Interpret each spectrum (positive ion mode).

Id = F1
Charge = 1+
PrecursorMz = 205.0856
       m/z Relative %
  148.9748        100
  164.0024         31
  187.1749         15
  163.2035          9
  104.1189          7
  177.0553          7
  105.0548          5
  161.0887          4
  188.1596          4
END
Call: Ion formula probably C12H13O3+. This scan alone may not settle the call. Some main peaks are unassigned, so the spectrum may be mixed. Retention time: 33.2 min.

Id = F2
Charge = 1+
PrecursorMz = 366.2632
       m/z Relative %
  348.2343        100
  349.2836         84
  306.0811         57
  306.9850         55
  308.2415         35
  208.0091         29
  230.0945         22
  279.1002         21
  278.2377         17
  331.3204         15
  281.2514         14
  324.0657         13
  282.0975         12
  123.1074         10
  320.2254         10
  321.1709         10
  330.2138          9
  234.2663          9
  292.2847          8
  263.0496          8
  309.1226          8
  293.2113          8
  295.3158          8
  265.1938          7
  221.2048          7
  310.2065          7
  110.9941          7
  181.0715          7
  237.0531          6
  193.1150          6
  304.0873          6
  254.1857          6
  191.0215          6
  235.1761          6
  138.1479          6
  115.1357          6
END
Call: Ion formula probably C21H36NO4+. Some main peaks are unassigned, so the spectrum may be mixed. Retention time: 33.3 min.

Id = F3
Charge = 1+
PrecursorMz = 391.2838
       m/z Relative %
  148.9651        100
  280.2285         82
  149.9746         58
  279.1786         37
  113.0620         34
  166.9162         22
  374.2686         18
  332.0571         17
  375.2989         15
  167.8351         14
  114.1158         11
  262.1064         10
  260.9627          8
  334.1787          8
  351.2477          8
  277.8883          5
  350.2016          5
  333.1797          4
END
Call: Composition C24H39O4+; not identified further. This scan alone may not settle the call. Some main peaks are unassigned, so the spectrum may be mixed. Retention time: 33.0 min.

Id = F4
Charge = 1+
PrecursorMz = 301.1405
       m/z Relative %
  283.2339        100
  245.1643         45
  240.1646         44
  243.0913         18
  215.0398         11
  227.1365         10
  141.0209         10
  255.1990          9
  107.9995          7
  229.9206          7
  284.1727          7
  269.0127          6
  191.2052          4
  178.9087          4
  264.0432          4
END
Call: Ion formula probably C16H22NaO4+. This scan alone may not settle the call. Some main peaks are unassigned, so the spectrum may be mixed. Retention time: 32.8 min.

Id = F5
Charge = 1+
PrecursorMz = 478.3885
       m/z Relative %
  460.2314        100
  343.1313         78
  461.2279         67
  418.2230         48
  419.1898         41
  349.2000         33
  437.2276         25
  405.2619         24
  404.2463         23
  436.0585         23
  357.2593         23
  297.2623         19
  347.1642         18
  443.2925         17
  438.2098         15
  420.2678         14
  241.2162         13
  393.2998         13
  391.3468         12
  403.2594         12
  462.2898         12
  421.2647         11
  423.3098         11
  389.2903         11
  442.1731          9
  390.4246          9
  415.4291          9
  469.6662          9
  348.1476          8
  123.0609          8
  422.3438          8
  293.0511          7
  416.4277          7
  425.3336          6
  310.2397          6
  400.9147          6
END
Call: Ion formula probably C29H52NO4+. Some main peaks are unassigned, so the spectrum may be mixed. Retention time: 33.3 min.

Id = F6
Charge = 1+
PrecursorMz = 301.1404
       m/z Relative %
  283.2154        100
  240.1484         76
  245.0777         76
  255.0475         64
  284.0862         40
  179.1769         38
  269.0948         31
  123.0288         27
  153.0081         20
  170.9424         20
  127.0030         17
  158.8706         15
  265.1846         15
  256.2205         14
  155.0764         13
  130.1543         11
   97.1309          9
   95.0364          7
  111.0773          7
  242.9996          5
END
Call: Ion formula probably C16H22NaO4+. This scan alone may not settle the call. Retention time: 33.0 min.

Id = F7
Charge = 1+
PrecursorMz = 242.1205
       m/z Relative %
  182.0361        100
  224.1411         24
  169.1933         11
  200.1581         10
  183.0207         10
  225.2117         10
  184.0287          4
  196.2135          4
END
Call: Ion formula probably C12H20NO2S+. This scan alone may not settle the call. Some main peaks are unassigned, so the spectrum may be mixed. Retention time: 32.9 min.

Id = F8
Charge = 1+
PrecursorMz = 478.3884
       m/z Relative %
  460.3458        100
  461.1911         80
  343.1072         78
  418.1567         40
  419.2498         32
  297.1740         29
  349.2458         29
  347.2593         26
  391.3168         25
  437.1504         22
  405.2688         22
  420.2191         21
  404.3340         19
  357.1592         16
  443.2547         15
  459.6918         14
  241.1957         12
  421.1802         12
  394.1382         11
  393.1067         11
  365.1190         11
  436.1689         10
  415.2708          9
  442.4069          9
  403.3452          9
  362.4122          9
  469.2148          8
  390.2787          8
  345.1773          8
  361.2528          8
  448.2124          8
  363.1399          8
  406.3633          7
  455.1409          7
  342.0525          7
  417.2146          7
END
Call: Ion formula probably C29H52NO4+. Some main peaks are unassigned, so the spectrum may be mixed. Retention time: 32.9 min.

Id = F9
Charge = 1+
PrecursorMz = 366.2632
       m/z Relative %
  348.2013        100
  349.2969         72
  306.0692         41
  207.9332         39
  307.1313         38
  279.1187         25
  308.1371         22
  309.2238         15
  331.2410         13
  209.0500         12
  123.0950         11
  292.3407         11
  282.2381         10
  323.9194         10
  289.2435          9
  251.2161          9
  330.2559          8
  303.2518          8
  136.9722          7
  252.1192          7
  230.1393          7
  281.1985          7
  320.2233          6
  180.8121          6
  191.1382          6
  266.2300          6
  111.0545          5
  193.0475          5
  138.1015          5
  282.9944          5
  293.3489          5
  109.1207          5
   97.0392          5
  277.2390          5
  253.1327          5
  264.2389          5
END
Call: Ion formula probably C21H36NO4+. Some main peaks are unassigned, so the spectrum may be mixed. Retention time: 33.1 min.

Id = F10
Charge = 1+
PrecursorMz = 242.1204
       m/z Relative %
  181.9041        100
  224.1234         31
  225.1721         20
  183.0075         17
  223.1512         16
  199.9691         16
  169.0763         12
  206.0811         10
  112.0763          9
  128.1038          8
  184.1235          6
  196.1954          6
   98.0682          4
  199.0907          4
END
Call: Ion formula probably C12H20NO2S+. This scan alone may not settle the call. Some main peaks are unassigned, so the spectrum may be mixed. Retention time: 33.3 min.

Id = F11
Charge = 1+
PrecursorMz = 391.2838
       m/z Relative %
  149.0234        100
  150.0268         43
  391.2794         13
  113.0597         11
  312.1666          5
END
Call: Tentatively Diisooctyl phthalate, CC(C)CCCCCOC(=O)c1ccccc1C(=O)OCCCCCC(C)C or a related isomer (C24H38O4, [M+H]+). Likely class: Benzene and substituted derivatives. Retention time: 33.2 min.
Structure candidates for C24H38O4 [M+H]+, most likely first: Dioctyl Phthalate, CCCCCCCCOC(=O)c1ccccc1C(=O)OCCCCCCCC 0.08; Diisooctyl phthalate, CC(C)CCCCCOC(=O)c1ccccc1C(=O)OCCCCCC(C)C 0.07; Di-n-2-propylpentylphthalate, CCCC(CCC)COC(=O)c1ccccc1C(=O)OCC(CCC)CCC 0.06; CC(C)CCCCCCOC(=O)c1ccccc1C(=O)OCCCCC(C)C (in silico) 0.03; none of these 0.76
Fragment ions: 149.0234 C8H5O3+; 113.0597 C6H9O2+

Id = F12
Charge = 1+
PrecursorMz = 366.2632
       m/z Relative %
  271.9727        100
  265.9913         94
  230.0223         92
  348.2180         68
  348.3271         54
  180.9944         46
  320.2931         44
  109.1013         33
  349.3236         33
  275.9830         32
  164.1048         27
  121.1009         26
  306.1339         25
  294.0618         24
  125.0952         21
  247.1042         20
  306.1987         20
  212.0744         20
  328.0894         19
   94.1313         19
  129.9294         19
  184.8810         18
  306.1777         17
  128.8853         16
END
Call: Ion formula probably C21H36NO4+. This scan alone may not settle the call. Retention time: 32.9 min.

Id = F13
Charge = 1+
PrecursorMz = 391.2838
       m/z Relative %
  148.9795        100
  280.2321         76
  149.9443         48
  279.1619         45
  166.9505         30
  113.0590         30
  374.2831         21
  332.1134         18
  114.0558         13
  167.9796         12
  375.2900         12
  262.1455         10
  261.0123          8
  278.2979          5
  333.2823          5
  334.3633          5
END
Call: Ion formula probably C24H39O4+. This scan alone may not settle the call. Some main peaks are unassigned, so the spectrum may be mixed. Retention time: 33.2 min.

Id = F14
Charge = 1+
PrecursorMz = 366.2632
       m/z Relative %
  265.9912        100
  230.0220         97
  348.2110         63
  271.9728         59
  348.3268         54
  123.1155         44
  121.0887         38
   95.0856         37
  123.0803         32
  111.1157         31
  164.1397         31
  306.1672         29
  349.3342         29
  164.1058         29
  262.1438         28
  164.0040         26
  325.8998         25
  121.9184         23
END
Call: Ion formula probably C21H36NO4+. This scan alone may not settle the call. Retention time: 33.1 min.

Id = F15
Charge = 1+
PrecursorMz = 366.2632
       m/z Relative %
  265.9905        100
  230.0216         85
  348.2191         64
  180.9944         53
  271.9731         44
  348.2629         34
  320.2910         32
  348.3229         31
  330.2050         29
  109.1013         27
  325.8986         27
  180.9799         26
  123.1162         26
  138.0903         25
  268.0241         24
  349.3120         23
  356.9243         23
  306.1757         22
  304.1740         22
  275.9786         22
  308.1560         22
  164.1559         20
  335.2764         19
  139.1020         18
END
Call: Ion formula probably C21H36NO4+. This scan alone may not settle the call. Retention time: 33.3 min.

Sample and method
Sample origin: Homo sapiens
MS platform: LTQ Velos ETD
Method: LC-MS/MS lipidomics positive mode
Clinical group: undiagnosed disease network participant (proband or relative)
Material: blood plasma
Dataset: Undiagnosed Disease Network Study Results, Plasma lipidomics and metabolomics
